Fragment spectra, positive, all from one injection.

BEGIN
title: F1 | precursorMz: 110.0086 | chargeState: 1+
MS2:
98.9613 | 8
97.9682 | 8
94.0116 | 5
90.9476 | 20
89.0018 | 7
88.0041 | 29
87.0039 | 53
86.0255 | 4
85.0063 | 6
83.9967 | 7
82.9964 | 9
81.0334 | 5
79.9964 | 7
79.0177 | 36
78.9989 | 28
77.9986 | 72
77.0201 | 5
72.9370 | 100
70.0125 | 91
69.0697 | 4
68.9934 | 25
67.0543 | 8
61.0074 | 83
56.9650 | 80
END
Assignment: Formula: undetermined. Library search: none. Retention time: 0.8 min.

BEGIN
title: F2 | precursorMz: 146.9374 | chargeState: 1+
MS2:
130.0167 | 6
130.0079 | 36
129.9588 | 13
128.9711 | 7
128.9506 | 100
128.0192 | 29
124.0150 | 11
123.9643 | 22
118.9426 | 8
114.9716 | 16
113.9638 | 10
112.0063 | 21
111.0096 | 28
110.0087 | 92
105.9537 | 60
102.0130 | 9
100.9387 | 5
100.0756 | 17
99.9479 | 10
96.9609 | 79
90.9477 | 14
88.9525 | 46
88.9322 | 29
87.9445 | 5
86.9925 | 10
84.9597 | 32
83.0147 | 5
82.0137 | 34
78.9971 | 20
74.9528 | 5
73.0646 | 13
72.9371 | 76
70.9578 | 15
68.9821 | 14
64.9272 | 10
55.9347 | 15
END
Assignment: Likely inorganic or metal-containing ion. Retention time: 0.8 min.

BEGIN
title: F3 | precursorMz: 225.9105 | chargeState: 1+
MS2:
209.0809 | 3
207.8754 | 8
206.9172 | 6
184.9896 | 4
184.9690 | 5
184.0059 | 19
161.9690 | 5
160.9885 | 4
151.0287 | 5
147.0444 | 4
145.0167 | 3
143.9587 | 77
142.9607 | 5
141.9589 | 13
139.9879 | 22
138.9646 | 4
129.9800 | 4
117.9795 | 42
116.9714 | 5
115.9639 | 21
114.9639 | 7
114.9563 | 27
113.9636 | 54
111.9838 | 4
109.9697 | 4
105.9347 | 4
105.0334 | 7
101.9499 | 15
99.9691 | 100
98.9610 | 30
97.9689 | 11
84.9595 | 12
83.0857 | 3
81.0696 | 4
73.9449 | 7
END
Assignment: Likely inorganic or metal-containing ion. Retention time: 0.9 min.

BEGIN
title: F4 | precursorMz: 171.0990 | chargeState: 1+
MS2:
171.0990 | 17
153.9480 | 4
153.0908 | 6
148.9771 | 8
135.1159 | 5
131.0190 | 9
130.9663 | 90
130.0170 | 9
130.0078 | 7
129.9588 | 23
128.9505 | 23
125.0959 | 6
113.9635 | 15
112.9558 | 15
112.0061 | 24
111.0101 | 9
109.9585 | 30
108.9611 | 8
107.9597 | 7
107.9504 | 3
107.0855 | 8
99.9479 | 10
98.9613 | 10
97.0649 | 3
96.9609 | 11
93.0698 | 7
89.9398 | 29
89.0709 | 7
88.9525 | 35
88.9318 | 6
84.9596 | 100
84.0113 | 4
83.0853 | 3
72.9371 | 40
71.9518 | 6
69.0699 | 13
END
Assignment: Ion formula C7H16NaO3+; adduct and structure open. Another ion of the same compound would help confirm this. Some main peaks are unassigned, so the spectrum may be mixed. Retention time: 0.9 min.

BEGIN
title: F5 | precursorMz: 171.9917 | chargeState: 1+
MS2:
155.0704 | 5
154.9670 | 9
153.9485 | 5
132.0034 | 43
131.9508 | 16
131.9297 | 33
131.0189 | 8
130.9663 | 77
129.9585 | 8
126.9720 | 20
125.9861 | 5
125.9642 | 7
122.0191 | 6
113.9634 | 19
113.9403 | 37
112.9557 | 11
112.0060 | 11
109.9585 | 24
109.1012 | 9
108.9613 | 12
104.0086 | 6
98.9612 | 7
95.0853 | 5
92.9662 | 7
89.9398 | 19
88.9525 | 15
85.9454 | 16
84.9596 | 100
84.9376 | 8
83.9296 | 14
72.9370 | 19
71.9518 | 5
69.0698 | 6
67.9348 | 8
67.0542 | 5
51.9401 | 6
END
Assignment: Likely inorganic or metal-containing ion. Retention time: 0.9 min.

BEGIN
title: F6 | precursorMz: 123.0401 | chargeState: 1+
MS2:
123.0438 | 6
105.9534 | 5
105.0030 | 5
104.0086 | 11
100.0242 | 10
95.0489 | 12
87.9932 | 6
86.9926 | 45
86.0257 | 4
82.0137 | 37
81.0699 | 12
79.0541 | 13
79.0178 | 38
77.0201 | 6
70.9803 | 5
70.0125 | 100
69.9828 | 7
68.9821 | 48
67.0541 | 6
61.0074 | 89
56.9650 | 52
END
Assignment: Fragments with one fitting formula: 67.0541 C5H7+. Formula: undetermined. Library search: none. Retention time: 0.9 min.

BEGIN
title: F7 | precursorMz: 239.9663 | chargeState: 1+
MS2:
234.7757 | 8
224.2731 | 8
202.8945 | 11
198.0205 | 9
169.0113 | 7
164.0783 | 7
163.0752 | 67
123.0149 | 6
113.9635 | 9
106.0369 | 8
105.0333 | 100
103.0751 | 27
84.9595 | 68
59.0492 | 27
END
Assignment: Likely inorganic or metal-containing ion. This scan alone may not settle the call. Retention time: 0.9 min.

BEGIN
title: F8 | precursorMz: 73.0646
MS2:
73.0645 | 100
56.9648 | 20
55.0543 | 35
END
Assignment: C4H9O+; most likely C4H8O as [M+H]+. No structure assigned. Likely class: Organooxygen compounds. Retention time: 0.9 min.
Assigned peaks: 73.0645 precursor | 55.0543 C4H7+
Possible structures for C4H8O [M+H]+ (probability): 15% Butanone, CCC(C)=O | 14% 2-methylpropanal, CC(C)C=O | 11% 3-Buten-1-ol, C=CCCO | 60% something else

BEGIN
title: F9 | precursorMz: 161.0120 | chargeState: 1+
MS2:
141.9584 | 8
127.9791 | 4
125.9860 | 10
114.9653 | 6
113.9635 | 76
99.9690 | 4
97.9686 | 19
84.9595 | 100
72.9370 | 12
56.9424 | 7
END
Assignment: Likely inorganic or metal-containing ion. Retention time: 0.9 min.

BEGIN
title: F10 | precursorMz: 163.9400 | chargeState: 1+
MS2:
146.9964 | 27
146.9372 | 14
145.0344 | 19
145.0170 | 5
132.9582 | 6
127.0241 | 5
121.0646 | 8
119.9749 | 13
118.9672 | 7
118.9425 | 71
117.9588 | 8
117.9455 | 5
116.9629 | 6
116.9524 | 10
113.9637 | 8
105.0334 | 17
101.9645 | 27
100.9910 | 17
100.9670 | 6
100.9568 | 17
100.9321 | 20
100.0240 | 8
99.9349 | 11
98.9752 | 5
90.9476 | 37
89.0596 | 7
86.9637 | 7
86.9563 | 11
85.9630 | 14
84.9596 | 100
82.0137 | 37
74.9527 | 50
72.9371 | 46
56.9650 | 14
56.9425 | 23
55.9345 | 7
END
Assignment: Formula: undetermined. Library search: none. Retention time: 0.9 min.

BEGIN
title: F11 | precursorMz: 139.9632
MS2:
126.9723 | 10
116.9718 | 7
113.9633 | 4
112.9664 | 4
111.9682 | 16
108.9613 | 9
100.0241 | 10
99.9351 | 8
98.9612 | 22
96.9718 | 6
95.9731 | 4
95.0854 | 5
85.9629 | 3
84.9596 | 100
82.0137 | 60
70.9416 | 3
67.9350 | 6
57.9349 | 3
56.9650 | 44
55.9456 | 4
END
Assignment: Likely inorganic or metal-containing ion. Retention time: 0.9 min.

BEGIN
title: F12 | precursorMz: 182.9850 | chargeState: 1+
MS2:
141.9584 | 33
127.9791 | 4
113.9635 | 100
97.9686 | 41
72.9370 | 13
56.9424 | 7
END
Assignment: Likely inorganic or metal-containing ion. Retention time: 0.9 min.

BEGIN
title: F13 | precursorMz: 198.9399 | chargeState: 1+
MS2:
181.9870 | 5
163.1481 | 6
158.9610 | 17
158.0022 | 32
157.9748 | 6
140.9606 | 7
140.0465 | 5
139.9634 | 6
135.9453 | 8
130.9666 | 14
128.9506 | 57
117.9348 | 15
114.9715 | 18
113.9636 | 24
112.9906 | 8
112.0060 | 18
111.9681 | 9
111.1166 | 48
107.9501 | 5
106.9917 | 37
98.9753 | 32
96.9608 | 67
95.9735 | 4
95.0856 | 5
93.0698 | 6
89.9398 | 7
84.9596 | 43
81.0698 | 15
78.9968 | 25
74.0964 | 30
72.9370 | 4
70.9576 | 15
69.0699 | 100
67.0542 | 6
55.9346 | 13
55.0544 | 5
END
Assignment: Formula: undetermined. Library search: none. Retention time: 0.9 min.

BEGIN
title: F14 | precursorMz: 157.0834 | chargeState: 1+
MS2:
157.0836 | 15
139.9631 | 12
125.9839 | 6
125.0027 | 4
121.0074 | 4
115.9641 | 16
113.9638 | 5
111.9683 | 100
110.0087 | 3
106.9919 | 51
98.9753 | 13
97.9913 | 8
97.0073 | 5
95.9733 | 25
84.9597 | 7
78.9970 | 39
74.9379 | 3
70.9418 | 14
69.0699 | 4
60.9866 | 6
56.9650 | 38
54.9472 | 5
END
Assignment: Ion formula C6H14NaO3+; adduct and structure open. Another ion of the same compound would help confirm this. Some main peaks are unassigned, so the spectrum may be mixed. Retention time: 0.9 min.

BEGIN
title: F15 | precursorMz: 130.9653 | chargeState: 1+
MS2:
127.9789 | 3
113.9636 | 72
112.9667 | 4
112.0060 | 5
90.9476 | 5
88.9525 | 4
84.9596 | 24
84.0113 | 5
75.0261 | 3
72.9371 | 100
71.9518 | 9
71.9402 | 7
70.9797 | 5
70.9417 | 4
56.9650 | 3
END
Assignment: Probably not a sample metabolite as such: calcium adduct ion, CaC3H2NONa+. This scan alone may not settle the call. Retention time: 0.9 min.

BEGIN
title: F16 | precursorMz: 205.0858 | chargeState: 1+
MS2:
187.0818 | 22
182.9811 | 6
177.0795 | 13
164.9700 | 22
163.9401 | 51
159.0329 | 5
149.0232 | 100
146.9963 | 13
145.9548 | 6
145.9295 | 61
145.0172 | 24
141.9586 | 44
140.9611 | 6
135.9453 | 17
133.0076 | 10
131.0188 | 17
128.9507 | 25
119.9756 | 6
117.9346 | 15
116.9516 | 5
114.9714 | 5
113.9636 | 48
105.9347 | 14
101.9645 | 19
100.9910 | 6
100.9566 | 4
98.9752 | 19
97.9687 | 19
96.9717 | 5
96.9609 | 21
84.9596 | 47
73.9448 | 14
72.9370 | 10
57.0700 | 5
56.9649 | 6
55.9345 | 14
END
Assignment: Tentative composition C12H13O3+. Some main peaks are unassigned, so the spectrum may be mixed. Retention time: 0.9 min.

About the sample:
The study covers: Aspergillaceae sp., Meruliaceae sp.
Instrument: Q Exactive Plus
Study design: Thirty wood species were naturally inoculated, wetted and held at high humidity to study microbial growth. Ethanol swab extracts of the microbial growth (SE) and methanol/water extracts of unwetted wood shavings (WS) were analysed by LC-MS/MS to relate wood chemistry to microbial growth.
Sample metadata: method: reverse phase LC-MS/MS, Q Exactive Plus; extract: ethanol swab extract; material: surface swab of wetted wood coupon (microbial growth)
Study: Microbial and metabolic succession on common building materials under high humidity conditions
